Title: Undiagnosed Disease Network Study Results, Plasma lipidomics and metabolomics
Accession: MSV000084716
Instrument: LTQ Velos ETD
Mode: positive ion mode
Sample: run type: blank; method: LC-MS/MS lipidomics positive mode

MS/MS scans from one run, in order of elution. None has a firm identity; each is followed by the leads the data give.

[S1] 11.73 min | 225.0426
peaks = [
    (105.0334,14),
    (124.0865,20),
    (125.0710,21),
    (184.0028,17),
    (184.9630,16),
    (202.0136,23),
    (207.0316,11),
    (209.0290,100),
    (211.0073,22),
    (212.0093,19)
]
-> Precursor loses H2O to 207.0316.

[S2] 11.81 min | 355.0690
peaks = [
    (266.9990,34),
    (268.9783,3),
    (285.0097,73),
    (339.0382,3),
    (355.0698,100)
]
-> Reads as siloxane background ion. Confidence 0.95.

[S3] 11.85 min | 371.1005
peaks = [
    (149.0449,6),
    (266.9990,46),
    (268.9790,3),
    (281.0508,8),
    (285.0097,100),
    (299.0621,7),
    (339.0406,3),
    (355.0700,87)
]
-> Reads as siloxane background ion. This scan alone may not settle the call. Confidence 0.91.

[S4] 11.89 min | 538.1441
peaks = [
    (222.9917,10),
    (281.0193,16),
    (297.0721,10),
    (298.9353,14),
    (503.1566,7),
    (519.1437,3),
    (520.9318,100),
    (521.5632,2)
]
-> Reads as siloxane background ion. This scan alone may not settle the call. Confidence 0.93.

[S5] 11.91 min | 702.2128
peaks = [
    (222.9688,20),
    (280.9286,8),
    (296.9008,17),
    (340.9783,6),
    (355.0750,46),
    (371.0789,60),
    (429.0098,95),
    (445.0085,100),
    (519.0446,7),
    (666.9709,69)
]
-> Reads as siloxane background ion. This scan alone may not settle the call. Confidence 0.93.

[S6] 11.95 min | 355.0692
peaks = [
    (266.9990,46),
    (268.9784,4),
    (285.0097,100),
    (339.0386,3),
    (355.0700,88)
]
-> Reads as siloxane background ion. Confidence 0.95.

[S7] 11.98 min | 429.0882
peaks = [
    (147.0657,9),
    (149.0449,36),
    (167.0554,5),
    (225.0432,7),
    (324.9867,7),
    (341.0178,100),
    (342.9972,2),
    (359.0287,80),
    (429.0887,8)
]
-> Reads as siloxane background ion. Confidence 0.95.

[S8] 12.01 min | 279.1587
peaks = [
    (149.0233,100,"C8H5O3+"),
    (229.9237,14),
    (239.9022,2),
    (239.9221,6)
]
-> Likely formula C16H22O4 ([M+H]+, ion C16H23O4+). Confidence 0.92.
Possible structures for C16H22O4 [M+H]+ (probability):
  Dibutyl phthalate, CCCCOC(=O)c1ccccc1C(=O)OCCCC 30%
  Diisobutyl phthalate, CC(C)COC(=O)c1ccccc1C(=O)OCC(C)C 8%
  MEHP, CCCCC(CC)COC(=O)c1ccccc1C(=O)O 5%
  Octyl hydrogen phthalate, CCCCCCCCOC(=O)c1ccccc1C(=O)O 5%
  something else 52%

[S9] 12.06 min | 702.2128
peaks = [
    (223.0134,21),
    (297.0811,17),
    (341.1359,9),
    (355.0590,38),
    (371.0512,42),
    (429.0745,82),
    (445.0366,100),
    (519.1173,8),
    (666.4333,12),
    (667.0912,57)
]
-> Reads as siloxane background ion. This scan alone may not settle the call. Confidence 0.93.

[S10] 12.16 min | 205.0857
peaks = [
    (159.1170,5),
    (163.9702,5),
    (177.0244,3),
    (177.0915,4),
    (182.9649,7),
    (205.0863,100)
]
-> Tentative composition C12H13O3+.

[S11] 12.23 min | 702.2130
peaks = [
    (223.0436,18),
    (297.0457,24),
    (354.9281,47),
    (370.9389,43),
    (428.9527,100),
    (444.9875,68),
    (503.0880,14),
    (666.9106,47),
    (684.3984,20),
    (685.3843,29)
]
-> Reads as siloxane background ion. This scan alone may not settle the call. Confidence 0.92.

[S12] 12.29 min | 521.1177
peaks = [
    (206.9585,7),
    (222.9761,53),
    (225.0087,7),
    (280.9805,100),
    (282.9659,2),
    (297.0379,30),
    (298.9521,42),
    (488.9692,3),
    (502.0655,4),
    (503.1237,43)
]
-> Reads as siloxane background ion. This scan alone may not settle the call. Confidence 0.91.

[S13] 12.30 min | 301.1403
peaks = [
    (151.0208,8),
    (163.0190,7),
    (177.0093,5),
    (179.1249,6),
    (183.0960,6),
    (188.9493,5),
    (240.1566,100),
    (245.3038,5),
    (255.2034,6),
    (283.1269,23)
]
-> Ion formula C16H22NaO4+; adduct and structure open. This ion alone may not settle the call. Some main peaks are unassigned, so the spectrum may be mixed.

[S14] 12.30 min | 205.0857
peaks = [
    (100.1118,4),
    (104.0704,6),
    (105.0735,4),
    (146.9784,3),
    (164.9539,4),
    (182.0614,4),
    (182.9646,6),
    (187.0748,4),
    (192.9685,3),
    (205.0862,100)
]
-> Tentative composition C12H13O3+. This scan alone may not settle the call.

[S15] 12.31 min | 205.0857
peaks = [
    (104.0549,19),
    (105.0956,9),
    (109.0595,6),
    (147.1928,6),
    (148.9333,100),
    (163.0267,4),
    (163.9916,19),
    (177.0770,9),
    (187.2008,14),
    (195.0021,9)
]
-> Ion formula C12H13O3+; adduct and structure open. This scan alone may not settle the call. Some main peaks are unassigned, so the spectrum may be mixed.
